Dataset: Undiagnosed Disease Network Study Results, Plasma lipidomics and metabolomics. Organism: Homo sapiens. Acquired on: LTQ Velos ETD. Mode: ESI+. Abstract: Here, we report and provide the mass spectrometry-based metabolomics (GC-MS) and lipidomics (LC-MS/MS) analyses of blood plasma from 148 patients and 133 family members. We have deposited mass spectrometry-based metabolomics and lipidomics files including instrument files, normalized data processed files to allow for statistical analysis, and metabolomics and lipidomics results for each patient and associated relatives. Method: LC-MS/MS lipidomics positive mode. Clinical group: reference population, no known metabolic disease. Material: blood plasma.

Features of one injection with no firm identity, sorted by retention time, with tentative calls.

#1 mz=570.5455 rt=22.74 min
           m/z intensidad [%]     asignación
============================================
       93.0695              3        C7H9+
       95.0852             22       C7H11+
       96.0916              2
       97.1012              6       C7H13+
      107.0852              3       C8H11+
      109.1010             16       C8H13+
      111.1170              4       C8H15+
      121.1010             11       C9H13+
      123.1167              8       C9H15+
      135.1167             11      C10H15+
      137.1325              4      C10H17+
      139.1117              2      C9H15O+
      149.1323              6      C11H17+
      158.1918              2
      163.1482              2      C12H19+
      172.2076              2
      207.2106              2      C15H27+
      225.2212             15     C15H29O+
      254.2857              8
      272.2961             17
      299.2579              2    C18H35O3+
      570.5465            100 C35H72NO4+ precursor
Annotation: Best ion formula, uncertain: C35H72NO4+. A better scan would help confirm this. Estimated probability 0.75.

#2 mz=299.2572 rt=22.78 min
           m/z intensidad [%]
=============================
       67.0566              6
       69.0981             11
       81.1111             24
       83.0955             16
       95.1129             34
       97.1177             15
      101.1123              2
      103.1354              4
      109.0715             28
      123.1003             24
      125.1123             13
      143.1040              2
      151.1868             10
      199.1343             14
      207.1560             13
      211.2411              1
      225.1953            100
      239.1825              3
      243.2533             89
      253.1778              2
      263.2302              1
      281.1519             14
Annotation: Best ion formula, uncertain: C18H35O3+. A better scan would help confirm this. Some main peaks are unassigned, so the spectrum may be mixed.

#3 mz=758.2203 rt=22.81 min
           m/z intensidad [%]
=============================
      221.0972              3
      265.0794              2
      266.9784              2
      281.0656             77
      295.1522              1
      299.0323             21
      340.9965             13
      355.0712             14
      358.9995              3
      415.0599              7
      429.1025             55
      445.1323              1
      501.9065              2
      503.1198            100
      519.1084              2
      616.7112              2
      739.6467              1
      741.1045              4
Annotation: Likely siloxane background ion. A better scan would help confirm this. Estimated probability 0.93.

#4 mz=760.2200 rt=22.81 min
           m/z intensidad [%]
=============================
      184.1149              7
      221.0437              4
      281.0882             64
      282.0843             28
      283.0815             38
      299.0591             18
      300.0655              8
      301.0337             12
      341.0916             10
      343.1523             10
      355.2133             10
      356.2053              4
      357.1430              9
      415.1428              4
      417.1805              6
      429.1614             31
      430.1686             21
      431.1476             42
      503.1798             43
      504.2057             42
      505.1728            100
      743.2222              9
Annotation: Likely siloxane background ion. A better scan would help confirm this. Estimated probability 0.93.

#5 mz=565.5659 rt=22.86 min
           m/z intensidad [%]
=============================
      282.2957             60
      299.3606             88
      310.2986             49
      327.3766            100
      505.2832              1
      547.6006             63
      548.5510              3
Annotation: Best ion formula, uncertain: C36H73N2O2+. A better scan would help confirm this. Some main peaks are unassigned, so the spectrum may be mixed.

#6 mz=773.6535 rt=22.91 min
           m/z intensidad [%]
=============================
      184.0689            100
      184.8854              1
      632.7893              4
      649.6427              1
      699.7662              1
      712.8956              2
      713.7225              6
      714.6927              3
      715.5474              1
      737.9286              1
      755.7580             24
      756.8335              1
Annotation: Ion formula C44H90N2O6P+; adduct and structure open. A better scan would help confirm this.

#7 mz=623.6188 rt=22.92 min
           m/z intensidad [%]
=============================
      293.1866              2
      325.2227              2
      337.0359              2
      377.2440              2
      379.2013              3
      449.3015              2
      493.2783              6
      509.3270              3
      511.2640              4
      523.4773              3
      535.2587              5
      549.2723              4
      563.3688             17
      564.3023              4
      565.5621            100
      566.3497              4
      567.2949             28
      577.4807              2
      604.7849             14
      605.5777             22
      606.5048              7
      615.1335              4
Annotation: Likely inorganic or metal-containing ion. A better scan would help confirm this. Estimated probability 0.78.

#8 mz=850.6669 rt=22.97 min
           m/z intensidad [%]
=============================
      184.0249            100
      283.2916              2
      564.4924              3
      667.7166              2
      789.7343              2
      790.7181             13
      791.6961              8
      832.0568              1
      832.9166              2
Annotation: Best ion formula, uncertain: C50H93NO7P+. A better scan would help confirm this.
